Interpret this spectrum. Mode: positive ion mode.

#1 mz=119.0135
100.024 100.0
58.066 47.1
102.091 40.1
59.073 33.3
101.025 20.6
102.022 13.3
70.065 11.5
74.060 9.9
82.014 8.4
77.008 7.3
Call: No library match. No confident formula. It comes off at 0.2 min.

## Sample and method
Sample origin: Homo sapiens
MS platform: Q Exactive
Study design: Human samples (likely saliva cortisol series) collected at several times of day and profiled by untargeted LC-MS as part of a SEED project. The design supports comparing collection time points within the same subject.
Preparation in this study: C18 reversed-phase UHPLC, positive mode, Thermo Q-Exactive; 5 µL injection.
Run details: time: waking; method: C18 reversed-phase, positive mode, Q Exactive
Project: SEED - - part 1 Jan 2018
